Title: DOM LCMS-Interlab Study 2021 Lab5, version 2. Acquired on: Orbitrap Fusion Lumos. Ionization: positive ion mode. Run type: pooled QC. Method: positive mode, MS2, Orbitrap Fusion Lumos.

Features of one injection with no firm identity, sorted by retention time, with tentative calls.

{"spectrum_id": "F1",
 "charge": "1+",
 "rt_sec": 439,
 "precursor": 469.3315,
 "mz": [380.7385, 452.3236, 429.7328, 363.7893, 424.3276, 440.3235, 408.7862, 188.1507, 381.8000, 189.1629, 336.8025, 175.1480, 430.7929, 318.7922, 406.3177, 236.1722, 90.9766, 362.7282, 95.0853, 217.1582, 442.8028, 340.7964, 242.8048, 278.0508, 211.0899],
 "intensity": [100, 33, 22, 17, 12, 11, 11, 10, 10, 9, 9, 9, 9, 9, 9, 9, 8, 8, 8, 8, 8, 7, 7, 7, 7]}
Tentative composition C30H45O4+. Much of the strong signal is not assigned to this ion.

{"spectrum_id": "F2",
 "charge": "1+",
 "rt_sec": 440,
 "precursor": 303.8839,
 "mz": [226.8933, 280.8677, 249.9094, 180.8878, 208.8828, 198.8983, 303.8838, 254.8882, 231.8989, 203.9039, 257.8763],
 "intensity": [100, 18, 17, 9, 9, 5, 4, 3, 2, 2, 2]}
Reads as inorganic or metal-containing ion. Confidence 0.80.

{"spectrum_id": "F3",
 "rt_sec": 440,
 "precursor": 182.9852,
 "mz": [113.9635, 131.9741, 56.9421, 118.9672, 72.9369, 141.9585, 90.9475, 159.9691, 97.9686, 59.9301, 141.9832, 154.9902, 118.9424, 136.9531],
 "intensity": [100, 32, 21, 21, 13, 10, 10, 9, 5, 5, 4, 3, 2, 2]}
Reads as inorganic or metal-containing ion. Confidence 0.80.

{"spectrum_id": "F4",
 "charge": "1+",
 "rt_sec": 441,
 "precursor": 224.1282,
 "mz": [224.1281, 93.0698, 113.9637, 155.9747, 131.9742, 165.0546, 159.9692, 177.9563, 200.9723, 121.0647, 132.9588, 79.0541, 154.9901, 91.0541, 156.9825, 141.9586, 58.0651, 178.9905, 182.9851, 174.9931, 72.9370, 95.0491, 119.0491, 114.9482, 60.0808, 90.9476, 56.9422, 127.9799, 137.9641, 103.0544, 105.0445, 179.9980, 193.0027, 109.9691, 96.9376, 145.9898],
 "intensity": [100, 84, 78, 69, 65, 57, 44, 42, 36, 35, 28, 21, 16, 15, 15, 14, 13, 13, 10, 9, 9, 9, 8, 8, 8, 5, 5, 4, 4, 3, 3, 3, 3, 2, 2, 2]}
Tentative composition C12H18NO3+. Much of the strong signal is not assigned to this ion.

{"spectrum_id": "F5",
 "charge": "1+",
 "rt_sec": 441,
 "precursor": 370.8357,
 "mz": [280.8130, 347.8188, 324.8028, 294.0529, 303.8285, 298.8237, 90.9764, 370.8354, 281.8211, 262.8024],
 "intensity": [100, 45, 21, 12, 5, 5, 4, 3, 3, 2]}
Reads as inorganic or metal-containing ion. Confidence 0.80.

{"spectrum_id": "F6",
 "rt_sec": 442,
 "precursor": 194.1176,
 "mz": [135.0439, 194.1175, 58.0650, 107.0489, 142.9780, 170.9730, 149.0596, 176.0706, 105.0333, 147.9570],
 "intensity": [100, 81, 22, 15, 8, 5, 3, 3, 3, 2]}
Ion C11H16NO2+, likely [M]+ of C11H16NO2; structure open. Confidence 0.87.
Candidates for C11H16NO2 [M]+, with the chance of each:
  (4-carboxyphenyl)methyl-trimethylazanium, C[N+](C)(C)Cc1ccc(C(=O)O)cc1, p=0.57
  (3-carboxyphenyl)methyl-trimethylazanium, C[N+](C)(C)Cc1cccc(C(=O)O)c1, p=0.06
  none of these, p=0.37

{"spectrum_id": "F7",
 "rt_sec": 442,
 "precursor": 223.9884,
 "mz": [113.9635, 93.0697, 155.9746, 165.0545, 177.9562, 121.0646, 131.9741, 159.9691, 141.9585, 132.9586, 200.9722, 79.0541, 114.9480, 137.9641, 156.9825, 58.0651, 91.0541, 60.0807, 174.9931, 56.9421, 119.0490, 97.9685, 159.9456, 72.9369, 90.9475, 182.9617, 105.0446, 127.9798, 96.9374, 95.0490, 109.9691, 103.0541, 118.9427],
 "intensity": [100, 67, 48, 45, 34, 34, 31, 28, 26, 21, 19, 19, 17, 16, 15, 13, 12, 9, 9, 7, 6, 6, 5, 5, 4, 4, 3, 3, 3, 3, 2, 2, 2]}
Reads as inorganic or metal-containing ion. Confidence 0.80.

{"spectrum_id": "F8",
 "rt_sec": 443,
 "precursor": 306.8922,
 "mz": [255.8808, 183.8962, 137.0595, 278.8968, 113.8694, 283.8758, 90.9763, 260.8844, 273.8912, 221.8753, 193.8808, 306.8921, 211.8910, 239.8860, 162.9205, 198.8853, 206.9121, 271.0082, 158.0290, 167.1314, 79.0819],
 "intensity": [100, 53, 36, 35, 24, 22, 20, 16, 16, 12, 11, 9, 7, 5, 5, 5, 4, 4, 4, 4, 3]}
Reads as inorganic or metal-containing ion. Confidence 0.80.

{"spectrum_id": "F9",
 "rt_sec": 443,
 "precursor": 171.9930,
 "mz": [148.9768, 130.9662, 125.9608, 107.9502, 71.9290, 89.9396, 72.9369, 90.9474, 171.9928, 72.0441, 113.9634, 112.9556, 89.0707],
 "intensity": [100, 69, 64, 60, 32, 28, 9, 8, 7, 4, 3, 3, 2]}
Reads as inorganic or metal-containing ion. Confidence 0.80.

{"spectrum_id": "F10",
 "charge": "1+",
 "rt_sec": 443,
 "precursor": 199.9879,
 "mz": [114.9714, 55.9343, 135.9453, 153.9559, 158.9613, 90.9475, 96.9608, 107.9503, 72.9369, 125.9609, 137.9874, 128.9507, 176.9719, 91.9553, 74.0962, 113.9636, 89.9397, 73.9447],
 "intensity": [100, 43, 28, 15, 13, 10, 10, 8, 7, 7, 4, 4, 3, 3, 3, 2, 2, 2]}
Reads as inorganic or metal-containing ion. Confidence 0.80.

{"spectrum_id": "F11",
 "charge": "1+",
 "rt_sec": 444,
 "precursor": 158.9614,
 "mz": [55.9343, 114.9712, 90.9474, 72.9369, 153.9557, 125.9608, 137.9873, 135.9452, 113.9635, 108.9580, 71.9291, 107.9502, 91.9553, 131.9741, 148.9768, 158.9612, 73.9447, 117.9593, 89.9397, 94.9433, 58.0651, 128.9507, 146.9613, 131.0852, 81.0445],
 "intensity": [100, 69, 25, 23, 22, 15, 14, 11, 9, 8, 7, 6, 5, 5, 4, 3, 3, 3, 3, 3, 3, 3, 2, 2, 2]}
Reads as inorganic or metal-containing ion. Confidence 0.80.

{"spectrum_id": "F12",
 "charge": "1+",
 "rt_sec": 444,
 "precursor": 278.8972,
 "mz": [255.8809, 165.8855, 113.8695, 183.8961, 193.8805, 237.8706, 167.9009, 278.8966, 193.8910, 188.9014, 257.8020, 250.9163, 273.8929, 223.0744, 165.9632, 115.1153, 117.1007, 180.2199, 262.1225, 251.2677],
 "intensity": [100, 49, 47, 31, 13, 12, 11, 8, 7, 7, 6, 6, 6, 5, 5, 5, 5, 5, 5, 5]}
Reads as inorganic or metal-containing ion. Confidence 0.80.

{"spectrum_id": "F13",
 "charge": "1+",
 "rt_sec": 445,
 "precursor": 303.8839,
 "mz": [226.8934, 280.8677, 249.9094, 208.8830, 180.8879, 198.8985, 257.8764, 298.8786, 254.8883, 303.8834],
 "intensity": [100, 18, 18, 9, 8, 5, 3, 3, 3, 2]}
Reads as inorganic or metal-containing ion. Confidence 0.80.

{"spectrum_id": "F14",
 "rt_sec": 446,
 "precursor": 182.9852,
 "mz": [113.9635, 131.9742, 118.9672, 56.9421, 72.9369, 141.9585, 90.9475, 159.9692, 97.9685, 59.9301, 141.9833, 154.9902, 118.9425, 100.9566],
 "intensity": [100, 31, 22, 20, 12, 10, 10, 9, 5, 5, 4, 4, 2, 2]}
Reads as inorganic or metal-containing ion. Confidence 0.80.

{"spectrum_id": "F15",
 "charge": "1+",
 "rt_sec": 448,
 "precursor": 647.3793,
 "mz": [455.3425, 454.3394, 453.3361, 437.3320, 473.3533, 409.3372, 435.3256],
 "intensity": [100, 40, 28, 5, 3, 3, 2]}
Tentative composition C36H55O10+. This scan alone may not settle the call. Much of the strong signal is not assigned to this ion.

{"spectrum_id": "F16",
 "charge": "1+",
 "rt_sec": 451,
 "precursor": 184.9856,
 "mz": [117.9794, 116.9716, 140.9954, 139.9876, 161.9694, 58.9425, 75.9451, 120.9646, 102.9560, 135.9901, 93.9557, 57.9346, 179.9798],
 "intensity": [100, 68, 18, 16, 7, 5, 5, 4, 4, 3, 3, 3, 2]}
Reads as inorganic or metal-containing ion. Confidence 0.80.
